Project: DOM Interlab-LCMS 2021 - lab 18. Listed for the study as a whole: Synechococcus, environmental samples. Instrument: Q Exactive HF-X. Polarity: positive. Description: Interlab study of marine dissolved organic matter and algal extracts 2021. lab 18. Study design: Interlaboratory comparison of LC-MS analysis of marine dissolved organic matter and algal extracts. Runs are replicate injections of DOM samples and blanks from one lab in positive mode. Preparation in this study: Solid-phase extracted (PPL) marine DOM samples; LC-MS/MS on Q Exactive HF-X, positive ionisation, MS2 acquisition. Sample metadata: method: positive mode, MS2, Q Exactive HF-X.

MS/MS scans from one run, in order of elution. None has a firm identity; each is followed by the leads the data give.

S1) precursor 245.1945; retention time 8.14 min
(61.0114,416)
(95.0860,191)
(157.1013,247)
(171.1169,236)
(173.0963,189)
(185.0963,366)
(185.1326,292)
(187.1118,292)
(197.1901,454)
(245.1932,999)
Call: Precursor loses CH4S to 197.1901.

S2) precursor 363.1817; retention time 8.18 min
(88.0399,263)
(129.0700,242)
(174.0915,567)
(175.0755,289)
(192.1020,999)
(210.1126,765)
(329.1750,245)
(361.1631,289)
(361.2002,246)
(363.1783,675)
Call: Composition C20H27O6+; not identified further.

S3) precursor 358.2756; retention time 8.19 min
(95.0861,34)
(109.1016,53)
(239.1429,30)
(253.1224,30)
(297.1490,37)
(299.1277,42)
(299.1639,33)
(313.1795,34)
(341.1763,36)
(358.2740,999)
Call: Ion formula probably C23H36NO2+.

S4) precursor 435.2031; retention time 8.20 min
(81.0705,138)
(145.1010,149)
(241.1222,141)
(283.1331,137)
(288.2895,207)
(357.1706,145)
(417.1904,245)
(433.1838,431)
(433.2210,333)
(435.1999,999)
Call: By mass alone: 145.1010 C11H13+, 81.0705 C6H9+.

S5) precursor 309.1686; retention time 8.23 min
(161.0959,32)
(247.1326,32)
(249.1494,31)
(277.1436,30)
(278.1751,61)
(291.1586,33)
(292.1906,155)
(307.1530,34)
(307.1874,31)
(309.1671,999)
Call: Ion C15H26NaO5+, likely [M+Na]+ of C15H26O5; structure open. Estimated probability 0.88.
Fragment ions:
- m/z 161.0959 C11H13O+
- m/z 249.1494 C15H21O3+ (H5NaO2 lost)
- m/z 291.1586 C15H24NaO4+ (H2O lost)
- m/z 309.1671 C15H26NaO5+ precursor

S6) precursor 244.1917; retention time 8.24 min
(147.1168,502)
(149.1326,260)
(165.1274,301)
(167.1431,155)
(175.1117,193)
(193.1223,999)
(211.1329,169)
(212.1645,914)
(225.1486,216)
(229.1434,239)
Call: Composition C13H26NO3+; not identified further. Estimated probability 0.99.
Fragment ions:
- m/z 147.1168 C11H15+ (C2H11NO3 lost)
- m/z 149.1326 C11H17+ (C2H9NO3 lost)
- m/z 165.1274 C11H17O+ (C2H9NO2 lost)
- m/z 167.1431 C11H19O+ (C2H7NO2 lost)
- m/z 212.1645 C12H22NO2+ (CH4O lost)

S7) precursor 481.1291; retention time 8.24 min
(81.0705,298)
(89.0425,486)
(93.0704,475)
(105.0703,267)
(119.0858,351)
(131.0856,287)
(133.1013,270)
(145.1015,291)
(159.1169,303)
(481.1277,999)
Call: By mass alone: 159.1169 C12H15+, 145.1015 C11H13+, 133.1013 C10H13+, 131.0856 C10H11+, 119.0858 C9H11+, 105.0703 C8H9+, 93.0704 C7H9+, 81.0705 C6H9+. Candidate ion formulas, none certain: C21H25N2O9S+ (score 0.27, explains 92%).

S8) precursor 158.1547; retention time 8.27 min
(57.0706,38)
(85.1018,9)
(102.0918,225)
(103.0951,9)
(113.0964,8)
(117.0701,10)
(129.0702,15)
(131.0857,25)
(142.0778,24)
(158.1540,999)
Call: Composition C9H20NO+; not identified further. This scan alone may not settle the call. Estimated probability 0.95.
Fragment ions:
- m/z 57.0706 C4H9+
- m/z 102.0918 C5H12NO+ (C4H8 lost)
- m/z 158.1540 C9H20NO+ precursor

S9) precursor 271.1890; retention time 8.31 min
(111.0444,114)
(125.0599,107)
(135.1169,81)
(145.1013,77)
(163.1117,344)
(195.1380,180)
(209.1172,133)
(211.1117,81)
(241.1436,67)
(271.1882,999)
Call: Composition C13H28NaO4+; not identified further. Another ion of the same compound would help confirm this.

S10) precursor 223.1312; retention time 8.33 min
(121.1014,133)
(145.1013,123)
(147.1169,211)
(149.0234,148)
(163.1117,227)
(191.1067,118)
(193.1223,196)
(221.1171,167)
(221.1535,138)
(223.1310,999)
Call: Ion formula probably C11H20NaO3+.

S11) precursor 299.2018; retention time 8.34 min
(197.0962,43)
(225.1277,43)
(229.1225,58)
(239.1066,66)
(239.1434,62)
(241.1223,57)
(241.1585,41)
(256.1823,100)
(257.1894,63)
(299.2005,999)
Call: Ion formula probably C20H27O2+. Estimated probability 0.82.
Fragment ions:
- m/z 197.0962 C14H13O+
- m/z 225.1277 C16H17O+ (C4H10O lost)
- m/z 229.1225 C15H17O2+ (C5H10 lost)
- m/z 239.1434 C17H19O+ (C3H8O lost)
- m/z 241.1223 C16H17O2+ (C4H10 lost)
- m/z 241.1585 C17H21O+ (C3H6O lost)
- m/z 256.1823 C18H24O+•
- m/z 299.2005 C20H27O2+ precursor

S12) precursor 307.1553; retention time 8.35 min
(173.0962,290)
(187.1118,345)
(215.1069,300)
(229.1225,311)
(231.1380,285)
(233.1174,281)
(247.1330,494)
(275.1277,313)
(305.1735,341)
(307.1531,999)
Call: Ion C17H23O5+, likely [M+H]+ of C17H22O5; structure open. Estimated probability 0.88.
Fragment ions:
- m/z 173.0962 C12H13O+
- m/z 187.1118 C13H15O+
- m/z 215.1069 C14H15O2+ (C3H8O3 lost)
- m/z 229.1225 C15H17O2+ (C2H6O3 lost)
- m/z 231.1380 C15H19O2+ (C2H4O3 lost)
- m/z 233.1174 C14H17O3+ (C3H6O2 lost)
- m/z 247.1330 C15H19O3+ (C2H4O2 lost)
- m/z 275.1277 C16H19O4+ (CH4O lost)
- m/z 307.1531 C17H23O5+ precursor

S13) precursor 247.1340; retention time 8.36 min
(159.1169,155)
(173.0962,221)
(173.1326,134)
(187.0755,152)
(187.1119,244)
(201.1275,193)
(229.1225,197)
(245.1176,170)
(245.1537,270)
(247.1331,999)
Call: Composition C15H19O3+; not identified further. Estimated probability 1.00.
Fragment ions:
- m/z 159.1169 C12H15+ (C3H4O3 lost)
- m/z 173.0962 C12H13O+ (C3H6O2 lost)
- m/z 173.1326 C13H17+ (C2H2O3 lost)
- m/z 187.0755 C12H11O2+ (C3H8O lost)
- m/z 187.1119 C13H15O+ (C2H4O2 lost)
- m/z 201.1275 C14H17O+ (CH2O2 lost)
- m/z 229.1225 C15H17O2+ (H2O lost)
- m/z 247.1331 C15H19O3+ precursor

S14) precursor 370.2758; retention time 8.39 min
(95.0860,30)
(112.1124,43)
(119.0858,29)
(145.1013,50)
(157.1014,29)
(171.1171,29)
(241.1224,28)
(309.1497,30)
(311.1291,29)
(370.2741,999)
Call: Ion formula probably C24H36NO2+. Estimated probability 0.57.
Fragment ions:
- m/z 95.0860 C7H11+
- m/z 112.1124 C7H14N+
- m/z 119.0858 C9H11+
- m/z 145.1013 C11H13+
- m/z 157.1014 C12H13+
- m/z 171.1171 C13H15+
- m/z 241.1224 C16H17O2+
- m/z 370.2741 C24H36NO2+ precursor

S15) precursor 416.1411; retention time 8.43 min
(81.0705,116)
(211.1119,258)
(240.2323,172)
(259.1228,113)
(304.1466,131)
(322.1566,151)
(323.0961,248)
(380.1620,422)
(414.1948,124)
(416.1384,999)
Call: By mass alone: 81.0705 C6H9+.

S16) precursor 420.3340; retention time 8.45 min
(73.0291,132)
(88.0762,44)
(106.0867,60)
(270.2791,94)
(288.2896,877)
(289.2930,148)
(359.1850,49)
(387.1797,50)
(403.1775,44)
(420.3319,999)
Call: Ion formula probably C22H46NO6+. This spectrum alone may not be enough to confirm it. Estimated probability 0.61.
Fragment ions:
- m/z 73.0291 C3H5O2+
- m/z 270.2791 C17H36NO+
- m/z 288.2896 C17H38NO2+
- m/z 420.3319 C22H46NO6+ precursor

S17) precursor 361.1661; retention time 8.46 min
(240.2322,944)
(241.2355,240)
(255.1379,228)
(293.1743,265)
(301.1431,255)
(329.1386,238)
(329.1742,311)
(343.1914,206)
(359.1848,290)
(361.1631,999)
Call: Precursor loses CH4O to 329.1386.

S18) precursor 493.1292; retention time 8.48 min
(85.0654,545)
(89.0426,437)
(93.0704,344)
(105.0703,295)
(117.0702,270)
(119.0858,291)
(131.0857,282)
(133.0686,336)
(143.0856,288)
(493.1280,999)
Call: By mass alone: 143.0856 C11H11+, 131.0857 C10H11+, 119.0858 C9H11+, 117.0702 C9H9+, 105.0703 C8H9+, 93.0704 C7H9+, 85.0654 C5H9O+. Candidate ion formulas, none certain: C22H25N2O9S+ (score 0.12, explains 96%).

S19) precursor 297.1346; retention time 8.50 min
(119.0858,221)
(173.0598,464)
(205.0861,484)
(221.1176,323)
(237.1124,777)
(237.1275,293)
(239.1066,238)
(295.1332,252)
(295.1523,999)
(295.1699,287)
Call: Ion formula probably C15H21O6+. Estimated probability 0.54.
Ranked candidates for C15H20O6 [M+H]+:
- COC(=O)C1C(C(=O)OC)C2(C)CC(C)C1C1(CO1)C2=O 0.10
- COC(=O)C1=C(O)C(C(=O)OC)C2CC(=O)CC1C2(C)C 0.04
- COC(=O)C1C2OC(C)(C1C(=O)OC)C1(CCCC1)C2=O 0.04
- something else 0.82
Fragment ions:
- m/z 119.0858 C9H11+
- m/z 205.0861 C12H13O3+ (C3H8O3 lost)
- m/z 221.1176 C13H17O3+ (C2H4O3 lost)
- m/z 237.1124 C13H17O4+ (C2H4O2 lost)

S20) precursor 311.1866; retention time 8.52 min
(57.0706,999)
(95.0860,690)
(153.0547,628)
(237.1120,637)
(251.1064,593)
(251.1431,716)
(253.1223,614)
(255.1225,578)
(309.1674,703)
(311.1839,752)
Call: Ion C17H27O5+, likely [M+H]+ of C17H26O5; structure open. Estimated probability 0.85.
Ranked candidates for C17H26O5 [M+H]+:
- Botrydial, CC(=O)OC1CC(C)C(C=O)C2(O)C1C(C)(C)CC2(C)C=O 0.16
- 3-Hydroxy-6,8-dimethoxy-7(11)-eremophilen-12,8-olide, COC1C2=C(C)C(=O)OC2(OC)CC2CCC(O)C(C)C21C 0.06
- something else 0.78
Fragment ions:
- m/z 57.0706 C4H9+
- m/z 95.0860 C7H11+
- m/z 153.0547 C8H9O3+
- m/z 237.1120 C13H17O4+ (C4H10O lost)
- m/z 255.1225 C13H19O5+ (C4H8 lost)
- m/z 311.1839 C17H27O5+ precursor

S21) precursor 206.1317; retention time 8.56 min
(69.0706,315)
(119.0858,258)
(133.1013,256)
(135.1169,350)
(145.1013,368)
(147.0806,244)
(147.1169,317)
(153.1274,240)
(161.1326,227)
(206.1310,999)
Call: By mass alone: 161.1326 C12H17+, 147.1169 C11H15+, 145.1013 C11H13+, 135.1169 C10H15+, 133.1013 C10H13+, 69.0706 C5H9+.

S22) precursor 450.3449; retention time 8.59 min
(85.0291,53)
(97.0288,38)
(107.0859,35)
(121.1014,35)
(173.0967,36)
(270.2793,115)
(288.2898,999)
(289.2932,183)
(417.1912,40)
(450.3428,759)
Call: Ion C23H48NO7+, likely [M+H]+ of C23H47NO7; structure open. Estimated probability 0.84.
Fragment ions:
- m/z 85.0291 C4H5O2+
- m/z 270.2793 C17H36NO+
- m/z 288.2898 C17H38NO2+
- m/z 450.3428 C23H48NO7+ precursor

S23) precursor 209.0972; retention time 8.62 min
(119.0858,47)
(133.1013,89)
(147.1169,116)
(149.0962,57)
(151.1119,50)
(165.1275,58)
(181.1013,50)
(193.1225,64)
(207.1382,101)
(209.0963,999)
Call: Ion formula probably C15H13O+. May be an in-source fragment.

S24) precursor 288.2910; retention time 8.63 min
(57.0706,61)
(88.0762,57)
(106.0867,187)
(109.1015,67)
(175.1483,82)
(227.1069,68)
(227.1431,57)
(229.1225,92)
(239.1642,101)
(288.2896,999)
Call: Ion formula probably C17H38NO2+.

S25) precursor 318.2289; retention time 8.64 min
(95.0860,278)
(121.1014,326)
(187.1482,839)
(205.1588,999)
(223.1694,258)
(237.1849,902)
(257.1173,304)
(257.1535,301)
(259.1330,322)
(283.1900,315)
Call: Ion formula probably C16H32NO5+. Estimated probability 0.56.
Fragment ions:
- m/z 95.0860 C7H11+
- m/z 121.1014 C9H13+
- m/z 187.1482 C14H19+
- m/z 205.1588 C14H21O+
- m/z 223.1694 C14H23O2+ (C2H9NO3 lost)
- m/z 237.1849 C15H25O2+ (CH7NO3 lost)
- m/z 283.1900 C16H27O4+ (H2O + NH3 lost)

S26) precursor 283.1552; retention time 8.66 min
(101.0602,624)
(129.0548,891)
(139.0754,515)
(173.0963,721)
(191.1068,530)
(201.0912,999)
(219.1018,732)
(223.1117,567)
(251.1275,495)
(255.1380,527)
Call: Ion C15H23O5+, likely [M+H]+ of C15H22O5; structure open. Estimated probability 0.86.
Fragment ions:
- m/z 101.0602 C5H9O2+
- m/z 129.0548 C6H9O3+
- m/z 139.0754 C8H11O2+
- m/z 173.0963 C12H13O+
- m/z 191.1068 C12H15O2+ (C3H8O3 lost)
- m/z 201.0912 C13H13O2+ (C2H10O3 lost)
- m/z 219.1018 C13H15O3+ (C2H8O2 lost)
- m/z 251.1275 C14H19O4+ (CH4O lost)

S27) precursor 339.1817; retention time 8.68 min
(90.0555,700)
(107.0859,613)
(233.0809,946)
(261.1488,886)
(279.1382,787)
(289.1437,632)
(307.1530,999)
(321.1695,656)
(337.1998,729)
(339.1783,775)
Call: Ion formula probably C18H27O6+. Estimated probability 0.81.
Fragment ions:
- m/z 107.0859 C8H11+
- m/z 261.1488 C16H21O3+ (C2H6O3 lost)
- m/z 289.1437 C17H21O4+ (CH6O2 lost)
- m/z 321.1695 C18H25O5+ (H2O lost)
- m/z 339.1783 C18H27O6+ precursor

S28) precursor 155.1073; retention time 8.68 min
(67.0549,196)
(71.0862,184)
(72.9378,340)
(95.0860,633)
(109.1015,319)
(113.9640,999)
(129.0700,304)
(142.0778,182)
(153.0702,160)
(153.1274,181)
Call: Composition C9H15O2+; not identified further.

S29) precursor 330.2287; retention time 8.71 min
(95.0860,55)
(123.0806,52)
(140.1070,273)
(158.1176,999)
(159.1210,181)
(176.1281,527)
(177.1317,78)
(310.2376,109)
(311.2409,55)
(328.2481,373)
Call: Ion C17H32NO5+, likely [M+H]+ of C17H31NO5; structure open. Estimated probability 0.86.
Fragment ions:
- m/z 95.0860 C7H11+
- m/z 123.0806 C8H11O+
- m/z 140.1070 C8H14NO+
- m/z 158.1176 C8H16NO2+
- m/z 176.1281 C8H18NO3+

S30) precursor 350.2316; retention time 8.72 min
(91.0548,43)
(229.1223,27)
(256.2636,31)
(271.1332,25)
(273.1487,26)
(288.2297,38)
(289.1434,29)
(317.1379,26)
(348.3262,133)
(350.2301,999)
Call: By mass alone: 91.0548 C7H7+. Often a marker: 91.0548 (benzyl or tropylium); isomers are possible.

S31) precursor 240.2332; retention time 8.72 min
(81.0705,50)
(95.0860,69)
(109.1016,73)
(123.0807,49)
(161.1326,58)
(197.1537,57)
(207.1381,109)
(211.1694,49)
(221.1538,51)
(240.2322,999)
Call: Ion formula probably C15H30NO+.

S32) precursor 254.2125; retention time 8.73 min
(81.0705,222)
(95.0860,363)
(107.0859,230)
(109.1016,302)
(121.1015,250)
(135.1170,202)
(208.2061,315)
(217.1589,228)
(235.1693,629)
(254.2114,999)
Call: Composition C15H28NO2+; not identified further. Estimated probability 1.00.
Fragment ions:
- m/z 81.0705 C6H9+
- m/z 95.0860 C7H11+
- m/z 107.0859 C8H11+
- m/z 109.1016 C8H13+
- m/z 121.1015 C9H13+
- m/z 135.1170 C10H15+
- m/z 208.2061 C14H26N+ (CH2O2 lost)
- m/z 254.2114 C15H28NO2+ precursor

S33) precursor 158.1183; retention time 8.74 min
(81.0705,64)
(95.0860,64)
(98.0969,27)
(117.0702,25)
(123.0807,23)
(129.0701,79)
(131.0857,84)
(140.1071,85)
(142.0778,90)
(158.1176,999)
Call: Ion C8H16NO2+, likely [M+H]+ of C8H15NO2; structure open. Estimated probability 0.86.
Fragment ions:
- m/z 81.0705 C6H9+ (C2H7NO2 lost)
- m/z 95.0860 C7H11+ (CH5NO2 lost)
- m/z 98.0969 C6H12N+ (C2H4O2 lost)
- m/z 123.0807 C8H11O+ (H2O + NH3 lost)
- m/z 140.1071 C8H14NO+ (H2O lost)
- m/z 158.1176 C8H16NO2+ precursor

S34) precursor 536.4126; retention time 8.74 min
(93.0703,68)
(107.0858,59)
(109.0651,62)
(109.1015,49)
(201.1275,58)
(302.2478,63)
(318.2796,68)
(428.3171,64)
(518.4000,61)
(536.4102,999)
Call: Ion formula probably C35H54NO3+. Estimated probability 0.56.
Fragment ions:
- m/z 93.0703 C7H9+
- m/z 107.0858 C8H11+
- m/z 109.0651 C7H9O+
- m/z 109.1015 C8H13+
- m/z 201.1275 C14H17O+
- m/z 302.2478 C20H32NO+
- m/z 318.2796 C21H36NO+
- m/z 428.3171 C27H42NO3+
- m/z 518.4000 C35H52NO2+ (H2O lost)
- m/z 536.4102 C35H54NO3+ precursor
